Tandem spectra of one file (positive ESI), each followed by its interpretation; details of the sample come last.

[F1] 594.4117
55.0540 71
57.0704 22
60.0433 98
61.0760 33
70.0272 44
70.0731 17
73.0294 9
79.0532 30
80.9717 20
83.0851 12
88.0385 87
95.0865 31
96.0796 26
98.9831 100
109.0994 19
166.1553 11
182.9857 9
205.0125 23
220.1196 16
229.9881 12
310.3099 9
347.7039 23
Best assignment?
Ion formula probably C30H61NO8P+. This scan alone may not settle the call. Eluted at 885 s.
Peak formulas, by exact mass: 55.0540: C4H7+; 57.0704: C4H9+; 79.0532: C6H7+; 83.0851: C6H11+; 98.9831: H4O4P+; 310.3099: C20H40NO+

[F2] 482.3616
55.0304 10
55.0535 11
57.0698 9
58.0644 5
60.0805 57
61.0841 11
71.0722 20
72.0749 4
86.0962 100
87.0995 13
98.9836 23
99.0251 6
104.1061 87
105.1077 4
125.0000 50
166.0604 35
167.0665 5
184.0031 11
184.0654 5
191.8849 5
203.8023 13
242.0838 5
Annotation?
Ion C24H53NO6P+, likely [M+H]+ of C24H52NO6P; structure open. Eluted at 885 s.
Peak formulas, by exact mass: 55.0535: C4H7+; 57.0698: C4H9+; 58.0644: C3H8N+; 60.0805: C3H10N+; 86.0962: C5H12N+; 98.9836: H4O4P+; 104.1061: C5H14NO+; 125.0000: C2H6O4P+

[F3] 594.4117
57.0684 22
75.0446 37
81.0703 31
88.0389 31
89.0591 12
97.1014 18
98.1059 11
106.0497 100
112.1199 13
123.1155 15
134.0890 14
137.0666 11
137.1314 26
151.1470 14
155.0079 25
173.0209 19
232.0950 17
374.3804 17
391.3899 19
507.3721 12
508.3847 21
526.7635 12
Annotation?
Ion formula probably C30H61NO8P+. Likely class: Glycerophospholipids. Eluted at 887 s.
Peak formulas, by exact mass: 75.0446: C3H7O2+; 81.0703: C6H9+; 88.0389: C3H6NO2+; 97.1014: C7H13+; 106.0497: C3H8NO3+; 123.1155: C9H15+; 137.1314: C10H17+; 151.1470: C11H19+; 173.0209: C3H10O6P+; 232.0950: C13H14NO3+; 391.3899: C27H51O+

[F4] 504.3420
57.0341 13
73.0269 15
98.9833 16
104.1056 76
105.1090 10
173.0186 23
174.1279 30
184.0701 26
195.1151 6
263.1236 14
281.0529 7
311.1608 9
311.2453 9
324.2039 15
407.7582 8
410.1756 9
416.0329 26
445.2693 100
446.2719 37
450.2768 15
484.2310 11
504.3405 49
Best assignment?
Ion formula C24H52NNaO6P+; adduct and structure open. Eluted at 886 s.

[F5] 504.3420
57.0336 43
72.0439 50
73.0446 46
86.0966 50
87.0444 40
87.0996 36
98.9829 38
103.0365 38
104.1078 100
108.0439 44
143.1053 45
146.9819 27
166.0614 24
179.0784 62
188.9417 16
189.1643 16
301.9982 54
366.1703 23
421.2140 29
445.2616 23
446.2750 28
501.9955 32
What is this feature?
Ion formula probably C24H52NNaO6P+. Eluted at 886 s.

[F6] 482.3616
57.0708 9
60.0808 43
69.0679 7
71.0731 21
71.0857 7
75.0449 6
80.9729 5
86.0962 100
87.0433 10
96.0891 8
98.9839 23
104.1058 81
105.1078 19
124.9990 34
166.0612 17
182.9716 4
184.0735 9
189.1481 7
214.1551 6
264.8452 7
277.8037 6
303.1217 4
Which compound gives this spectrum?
Ion C24H53NO6P+, likely [M+H]+ of C24H52NO6P; structure open. Likely class: Glycerophospholipids. Eluted at 887 s.
Peak formulas, by exact mass: 60.0808: C3H10N+; 71.0857: C5H11+; 80.9729: H2O3P+; 86.0962: C5H12N+; 87.0433: C4H7O2+; 98.9839: H4O4P+; 104.1058: C5H14NO+; 124.9990: C2H6O4P+; 166.0612: C5H13NO3P+; 189.1481: C10H21O3+

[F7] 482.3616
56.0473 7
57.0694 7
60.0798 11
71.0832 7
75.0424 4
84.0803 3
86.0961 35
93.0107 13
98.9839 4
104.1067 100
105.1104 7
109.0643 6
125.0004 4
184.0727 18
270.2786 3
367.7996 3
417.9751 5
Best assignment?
Ion C24H53NO6P+, likely [M+H]+ of C24H52NO6P; structure open. Eluted at 884 s.
Peak formulas, by exact mass: 57.0694: C4H9+; 60.0798: C3H10N+; 86.0961: C5H12N+; 104.1067: C5H14NO+; 109.0643: C7H9O+; 184.0727: C5H15NO4P+

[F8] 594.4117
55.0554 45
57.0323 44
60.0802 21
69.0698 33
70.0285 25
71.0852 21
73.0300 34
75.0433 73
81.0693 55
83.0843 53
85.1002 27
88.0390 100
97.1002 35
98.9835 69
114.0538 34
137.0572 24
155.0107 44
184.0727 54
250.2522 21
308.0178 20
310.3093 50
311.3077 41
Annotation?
Ion formula probably C30H61NO8P+. Eluted at 885 s.
Peak formulas, by exact mass: 57.0323: C3H5O+; 60.0802: C3H10N+; 69.0698: C5H9+; 70.0285: C3H4NO+; 71.0852: C5H11+; 75.0433: C3H7O2+; 81.0693: C6H9+; 83.0843: C6H11+; 85.1002: C6H13+; 88.0390: C3H6NO2+; 97.1002: C7H13+; 98.9835: H4O4P+; 114.0538: C5H8NO2+; 184.0727: C5H15NO4P+; 250.2522: C17H32N+; 310.3093: C20H40NO+

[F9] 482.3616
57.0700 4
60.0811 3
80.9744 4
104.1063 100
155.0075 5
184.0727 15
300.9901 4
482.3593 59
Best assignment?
Likely the lipid LPC O-16:0 (C24H52NO6P, [M+H]+). This scan alone may not settle the call. Eluted at 885 s.
Peak formulas, by exact mass: 104.1063: C5H14NO+; 184.0727: C5H15NO4P+; 482.3593: C24H53NO6P+ (precursor)

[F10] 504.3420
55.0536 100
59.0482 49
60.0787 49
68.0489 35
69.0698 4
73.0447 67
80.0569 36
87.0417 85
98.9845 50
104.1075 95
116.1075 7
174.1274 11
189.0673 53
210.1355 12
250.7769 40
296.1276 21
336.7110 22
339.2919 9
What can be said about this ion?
Tentatively the lipid LPC O-16:0 (C24H52NO6P, [M+Na]+). Eluted at 886 s.

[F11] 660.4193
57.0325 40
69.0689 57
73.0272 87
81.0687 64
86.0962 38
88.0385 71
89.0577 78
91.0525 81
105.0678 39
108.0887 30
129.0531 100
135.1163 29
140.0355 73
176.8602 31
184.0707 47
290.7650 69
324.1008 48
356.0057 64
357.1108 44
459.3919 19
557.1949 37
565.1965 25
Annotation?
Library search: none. No confident formula. Small ions: 135.1163 C10H15+, 88.0385 C3H6NO2+, 86.0962 C5H12N+, 81.0687 C6H9+, 73.0272 C3H5O2+, 69.0689 C5H9+, 57.0325 C3H5O+. Eluted at 888 s.

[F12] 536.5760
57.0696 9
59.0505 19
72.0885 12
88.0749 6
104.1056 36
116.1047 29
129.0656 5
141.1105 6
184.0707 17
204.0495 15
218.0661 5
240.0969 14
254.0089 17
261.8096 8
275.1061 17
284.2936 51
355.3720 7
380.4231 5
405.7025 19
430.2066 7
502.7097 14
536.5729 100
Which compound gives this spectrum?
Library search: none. No confident formula. Small ions: 104.1056 C5H14NO+, 88.0749 C4H10NO+, 57.0696 C4H9+. Commonly read as 104.1056 (choline), though other structures fit. Eluted at 884 s.

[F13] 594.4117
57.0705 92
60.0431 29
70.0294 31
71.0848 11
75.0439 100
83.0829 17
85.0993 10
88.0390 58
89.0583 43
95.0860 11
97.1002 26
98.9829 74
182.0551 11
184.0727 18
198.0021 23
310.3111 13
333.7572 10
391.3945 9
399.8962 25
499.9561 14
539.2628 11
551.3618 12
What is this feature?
Ion formula C30H61NO8P+; adduct and structure open. This scan alone may not settle the call. Eluted at 887 s.
Peak formulas, by exact mass: 57.0705: C4H9+; 71.0848: C5H11+; 75.0439: C3H7O2+; 95.0860: C7H11+; 97.1002: C7H13+; 98.9829: H4O4P+; 184.0727: C5H15NO4P+

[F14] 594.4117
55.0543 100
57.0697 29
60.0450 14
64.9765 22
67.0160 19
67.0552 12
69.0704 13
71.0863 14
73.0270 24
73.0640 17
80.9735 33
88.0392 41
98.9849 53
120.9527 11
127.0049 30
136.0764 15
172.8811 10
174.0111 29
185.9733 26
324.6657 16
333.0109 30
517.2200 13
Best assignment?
Tentatively the lipid PE 25:0 (C30H60NO8P, [M+H]+). Eluted at 887 s.

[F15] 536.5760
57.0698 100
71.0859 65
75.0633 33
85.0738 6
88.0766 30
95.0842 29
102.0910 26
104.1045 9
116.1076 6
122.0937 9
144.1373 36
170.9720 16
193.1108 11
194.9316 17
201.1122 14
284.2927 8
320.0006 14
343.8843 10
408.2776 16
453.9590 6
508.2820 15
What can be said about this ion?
Ion formula probably C36H74NO+. Eluted at 884 s.
Peak formulas, by exact mass: 57.0698: C4H9+; 71.0859: C5H11+; 95.0842: C7H11+; 102.0910: C5H12NO+; 144.1373: C8H18NO+; 284.2927: C18H38NO+
Candidates for C36H73NO [M+H]+, with the chance of each: hexatriacontanamide, CCCCCCCCCCCCCCCCCCCCCCCCCCCCCCCCCCCC(N)=O 0.16; N-octadecyloctadecanamide, CCCCCCCCCCCCCCCCCCNC(=O)CCCCCCCCCCCCCCCCC 0.04; something else 0.80

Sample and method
Sample origin: Tunicata
Acquired on: 6545 Q-TOF LC/MS
Preparation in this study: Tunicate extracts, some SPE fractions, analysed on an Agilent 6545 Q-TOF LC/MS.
Method: Agilent 6545 Q-TOF LC/MS
Material: tunicate
Dataset: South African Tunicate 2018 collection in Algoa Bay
